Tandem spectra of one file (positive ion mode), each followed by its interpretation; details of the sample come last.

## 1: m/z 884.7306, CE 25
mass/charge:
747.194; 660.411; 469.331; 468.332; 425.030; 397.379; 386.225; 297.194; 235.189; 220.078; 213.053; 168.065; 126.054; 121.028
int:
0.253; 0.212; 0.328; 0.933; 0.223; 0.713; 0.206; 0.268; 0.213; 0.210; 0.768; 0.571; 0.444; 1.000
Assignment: No formula scored well. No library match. Elutes at 23.0 min.

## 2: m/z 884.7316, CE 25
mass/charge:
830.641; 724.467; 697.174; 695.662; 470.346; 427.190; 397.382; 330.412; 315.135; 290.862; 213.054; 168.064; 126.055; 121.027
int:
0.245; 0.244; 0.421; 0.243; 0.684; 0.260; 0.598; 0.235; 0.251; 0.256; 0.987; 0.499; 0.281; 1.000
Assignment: No formula scored well. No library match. Elutes at 24.0 min.

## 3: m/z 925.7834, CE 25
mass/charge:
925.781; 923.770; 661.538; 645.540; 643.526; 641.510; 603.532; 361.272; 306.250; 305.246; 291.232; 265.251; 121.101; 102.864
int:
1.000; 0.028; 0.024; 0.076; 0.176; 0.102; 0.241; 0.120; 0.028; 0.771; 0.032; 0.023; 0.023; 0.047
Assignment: No formula scored well. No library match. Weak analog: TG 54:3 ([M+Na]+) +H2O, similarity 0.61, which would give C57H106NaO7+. Elutes at 27.4 min.

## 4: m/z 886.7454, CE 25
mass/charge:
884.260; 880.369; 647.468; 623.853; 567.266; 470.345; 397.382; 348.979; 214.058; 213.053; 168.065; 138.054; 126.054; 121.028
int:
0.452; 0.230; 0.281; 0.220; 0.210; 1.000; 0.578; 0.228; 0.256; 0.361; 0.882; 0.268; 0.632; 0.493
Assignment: No formula scored well. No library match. Elutes at 23.8 min.

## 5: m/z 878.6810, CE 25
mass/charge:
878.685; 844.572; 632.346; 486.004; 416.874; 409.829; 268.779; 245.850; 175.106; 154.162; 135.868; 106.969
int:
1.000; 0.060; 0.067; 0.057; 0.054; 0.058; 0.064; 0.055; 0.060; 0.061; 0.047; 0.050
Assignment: Tentative composition C53H93NNaO7+. Another ion of the same compound would help confirm this. Elutes at 23.1 min.

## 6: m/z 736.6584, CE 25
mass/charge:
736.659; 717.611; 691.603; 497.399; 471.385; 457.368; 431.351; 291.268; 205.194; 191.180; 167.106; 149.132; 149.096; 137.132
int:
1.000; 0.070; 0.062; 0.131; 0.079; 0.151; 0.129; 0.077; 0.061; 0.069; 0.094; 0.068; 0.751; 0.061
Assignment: No formula scored well. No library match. Elutes at 26.6 min.

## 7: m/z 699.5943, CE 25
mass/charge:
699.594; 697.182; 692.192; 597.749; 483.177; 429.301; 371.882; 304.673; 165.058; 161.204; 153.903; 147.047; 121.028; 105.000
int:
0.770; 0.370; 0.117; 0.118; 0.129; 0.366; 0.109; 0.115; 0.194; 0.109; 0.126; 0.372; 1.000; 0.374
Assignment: Formula candidates: C42H83O5S+, score 0.11. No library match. Elutes at 24.1 min.

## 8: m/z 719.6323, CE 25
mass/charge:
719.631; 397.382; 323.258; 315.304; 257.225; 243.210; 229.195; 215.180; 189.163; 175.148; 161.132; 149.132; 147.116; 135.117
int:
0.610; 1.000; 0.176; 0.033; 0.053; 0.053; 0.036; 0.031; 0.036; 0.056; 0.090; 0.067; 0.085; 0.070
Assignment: No formula scored well. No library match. Elutes at 27.7 min.

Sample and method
Organism or sample type: Hevea guianensis
Mass spectrometer: Thermo LTQ XL
Method: positive mode, reversed phase C18
Material: latex
This injection: chromatography: Reversed phase; CERI L-column3 C18 Metal-Free column (100 x 2mm, 2µm)
Project: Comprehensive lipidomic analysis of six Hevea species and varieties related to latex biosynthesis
